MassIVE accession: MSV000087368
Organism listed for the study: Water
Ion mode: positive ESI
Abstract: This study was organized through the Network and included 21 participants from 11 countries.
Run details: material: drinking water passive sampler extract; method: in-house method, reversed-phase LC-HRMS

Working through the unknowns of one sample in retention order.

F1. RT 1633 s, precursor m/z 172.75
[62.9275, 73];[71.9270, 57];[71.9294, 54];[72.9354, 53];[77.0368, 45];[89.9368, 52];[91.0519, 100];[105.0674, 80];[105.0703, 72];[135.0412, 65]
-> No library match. Formula: undetermined.

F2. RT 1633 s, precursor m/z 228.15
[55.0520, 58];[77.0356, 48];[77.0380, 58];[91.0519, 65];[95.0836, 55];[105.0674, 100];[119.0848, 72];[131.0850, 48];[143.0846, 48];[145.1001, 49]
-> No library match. Formula: undetermined.

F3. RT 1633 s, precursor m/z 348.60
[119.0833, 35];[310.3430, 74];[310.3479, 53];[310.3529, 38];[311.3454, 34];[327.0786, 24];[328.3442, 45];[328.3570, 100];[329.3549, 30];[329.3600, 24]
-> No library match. Formula: undetermined.

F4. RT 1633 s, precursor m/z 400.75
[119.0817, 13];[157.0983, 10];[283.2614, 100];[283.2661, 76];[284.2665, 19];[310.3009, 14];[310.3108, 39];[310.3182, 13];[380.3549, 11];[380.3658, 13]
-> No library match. Formula: undetermined. Fragments with one fitting formula: 119.0817 C4H11N2O2+.

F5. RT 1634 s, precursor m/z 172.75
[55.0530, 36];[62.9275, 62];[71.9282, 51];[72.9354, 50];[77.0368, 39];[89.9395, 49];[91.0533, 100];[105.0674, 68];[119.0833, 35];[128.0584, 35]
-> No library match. Formula: undetermined.

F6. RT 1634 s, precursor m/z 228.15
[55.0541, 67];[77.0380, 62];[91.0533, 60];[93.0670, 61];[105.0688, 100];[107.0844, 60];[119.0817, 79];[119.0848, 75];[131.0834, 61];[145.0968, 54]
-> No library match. Formula: undetermined. Fragments with one fitting formula: 55.0541 C4H7+.

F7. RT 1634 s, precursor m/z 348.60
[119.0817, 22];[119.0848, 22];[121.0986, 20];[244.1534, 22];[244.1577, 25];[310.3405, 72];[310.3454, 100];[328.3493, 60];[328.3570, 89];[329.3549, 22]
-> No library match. Formula: undetermined. Fragments with one fitting formula: 119.0817 C4H11N2O2+.

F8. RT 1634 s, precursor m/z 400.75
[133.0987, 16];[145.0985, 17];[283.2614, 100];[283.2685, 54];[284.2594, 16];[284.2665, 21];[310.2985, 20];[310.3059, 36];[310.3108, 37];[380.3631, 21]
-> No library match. Formula: undetermined.

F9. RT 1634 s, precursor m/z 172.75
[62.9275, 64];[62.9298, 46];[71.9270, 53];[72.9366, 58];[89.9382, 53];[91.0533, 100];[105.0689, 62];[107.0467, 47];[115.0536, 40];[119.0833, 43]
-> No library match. Formula: undetermined.

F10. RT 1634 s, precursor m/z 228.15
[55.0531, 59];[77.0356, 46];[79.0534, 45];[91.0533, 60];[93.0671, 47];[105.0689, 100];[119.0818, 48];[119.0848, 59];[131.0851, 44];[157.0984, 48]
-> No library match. Formula: undetermined.

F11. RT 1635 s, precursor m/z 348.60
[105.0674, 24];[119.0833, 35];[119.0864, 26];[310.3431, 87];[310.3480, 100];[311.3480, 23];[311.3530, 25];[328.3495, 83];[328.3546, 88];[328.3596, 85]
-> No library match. Formula: undetermined.

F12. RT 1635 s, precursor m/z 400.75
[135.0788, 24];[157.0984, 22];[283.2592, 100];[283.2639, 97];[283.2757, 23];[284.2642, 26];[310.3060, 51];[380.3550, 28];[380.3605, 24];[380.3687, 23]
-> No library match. Formula: undetermined.

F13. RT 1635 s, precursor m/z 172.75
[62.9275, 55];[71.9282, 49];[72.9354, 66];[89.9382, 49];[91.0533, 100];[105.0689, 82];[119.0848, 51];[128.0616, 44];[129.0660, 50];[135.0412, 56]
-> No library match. Formula: undetermined.

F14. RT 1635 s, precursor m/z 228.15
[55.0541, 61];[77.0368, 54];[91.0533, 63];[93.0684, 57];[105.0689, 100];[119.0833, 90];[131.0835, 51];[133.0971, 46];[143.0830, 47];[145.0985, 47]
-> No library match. Formula: undetermined. Fragments with one fitting formula: 55.0541 C4H7+.

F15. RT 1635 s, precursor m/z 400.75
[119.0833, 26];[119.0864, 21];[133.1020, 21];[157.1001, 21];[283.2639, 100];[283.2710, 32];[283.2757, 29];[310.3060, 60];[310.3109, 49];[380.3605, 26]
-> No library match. Formula: undetermined.

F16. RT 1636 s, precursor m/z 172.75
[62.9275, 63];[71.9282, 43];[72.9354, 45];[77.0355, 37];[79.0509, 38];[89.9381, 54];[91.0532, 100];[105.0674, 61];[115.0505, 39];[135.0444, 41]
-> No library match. Formula: undetermined.

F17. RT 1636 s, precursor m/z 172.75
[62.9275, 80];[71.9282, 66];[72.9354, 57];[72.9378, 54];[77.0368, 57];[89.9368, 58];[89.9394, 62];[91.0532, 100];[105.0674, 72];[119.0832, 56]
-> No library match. Formula: undetermined.

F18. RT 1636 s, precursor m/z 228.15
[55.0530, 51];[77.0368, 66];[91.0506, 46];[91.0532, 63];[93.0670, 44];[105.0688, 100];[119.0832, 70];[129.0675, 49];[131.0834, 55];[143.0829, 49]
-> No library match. Formula: undetermined.

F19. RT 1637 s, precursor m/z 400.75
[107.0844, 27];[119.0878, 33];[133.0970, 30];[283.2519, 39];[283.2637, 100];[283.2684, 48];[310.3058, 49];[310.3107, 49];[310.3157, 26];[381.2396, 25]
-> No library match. Formula: undetermined.

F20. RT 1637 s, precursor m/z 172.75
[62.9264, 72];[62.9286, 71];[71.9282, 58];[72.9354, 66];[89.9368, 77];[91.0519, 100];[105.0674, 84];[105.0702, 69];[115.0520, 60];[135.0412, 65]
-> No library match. Formula: undetermined.

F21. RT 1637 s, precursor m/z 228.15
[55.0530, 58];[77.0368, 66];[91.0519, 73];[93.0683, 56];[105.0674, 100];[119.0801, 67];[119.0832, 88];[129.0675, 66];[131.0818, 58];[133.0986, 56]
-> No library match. Formula: undetermined.

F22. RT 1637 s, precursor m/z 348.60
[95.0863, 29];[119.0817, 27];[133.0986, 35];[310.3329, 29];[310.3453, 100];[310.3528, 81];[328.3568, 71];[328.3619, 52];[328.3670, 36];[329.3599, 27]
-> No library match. Formula: undetermined. Fragments with one fitting formula: 119.0817 C4H11N2O2+.

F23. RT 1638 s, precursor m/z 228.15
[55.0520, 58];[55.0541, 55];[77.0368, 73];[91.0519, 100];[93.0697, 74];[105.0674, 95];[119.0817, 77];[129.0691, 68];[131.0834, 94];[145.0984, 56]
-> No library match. Formula: undetermined. Fragments with one fitting formula: 93.0697 C7H9+, 55.0541 C4H7+.

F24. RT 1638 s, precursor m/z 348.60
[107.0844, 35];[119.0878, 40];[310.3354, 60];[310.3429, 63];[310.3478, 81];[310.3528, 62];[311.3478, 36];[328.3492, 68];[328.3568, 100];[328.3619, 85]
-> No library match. Formula: undetermined.

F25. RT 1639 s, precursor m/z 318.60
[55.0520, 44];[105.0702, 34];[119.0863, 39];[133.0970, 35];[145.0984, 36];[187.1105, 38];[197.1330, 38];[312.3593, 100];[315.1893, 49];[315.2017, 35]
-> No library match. Formula: undetermined. Fragments with one fitting formula: 105.0702 C8H9+.

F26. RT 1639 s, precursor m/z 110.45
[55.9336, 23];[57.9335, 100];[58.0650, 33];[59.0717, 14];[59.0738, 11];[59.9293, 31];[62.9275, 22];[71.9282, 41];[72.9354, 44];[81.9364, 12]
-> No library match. Formula: undetermined.

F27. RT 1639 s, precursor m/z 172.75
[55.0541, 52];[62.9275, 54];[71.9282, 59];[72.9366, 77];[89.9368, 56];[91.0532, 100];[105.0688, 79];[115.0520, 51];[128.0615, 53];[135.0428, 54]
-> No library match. Formula: undetermined.

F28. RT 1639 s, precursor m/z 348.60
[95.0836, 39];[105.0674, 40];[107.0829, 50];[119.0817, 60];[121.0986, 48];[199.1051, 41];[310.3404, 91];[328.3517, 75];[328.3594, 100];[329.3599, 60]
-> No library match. Formula: undetermined. Fragments with one fitting formula: 119.0817 C4H11N2O2+.

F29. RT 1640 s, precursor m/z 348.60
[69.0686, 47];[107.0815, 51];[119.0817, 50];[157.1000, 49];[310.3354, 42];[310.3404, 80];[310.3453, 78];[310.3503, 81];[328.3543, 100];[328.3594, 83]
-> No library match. Formula: undetermined. Fragments with one fitting formula: 119.0817 C4H11N2O2+, 107.0815 C3H11N2O2+.

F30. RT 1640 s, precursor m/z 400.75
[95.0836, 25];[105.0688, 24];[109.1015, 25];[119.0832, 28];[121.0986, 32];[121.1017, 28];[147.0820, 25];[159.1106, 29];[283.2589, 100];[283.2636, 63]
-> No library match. Formula: undetermined. Fragments with one fitting formula: 121.1017 C9H13+, 109.1015 C8H13+.
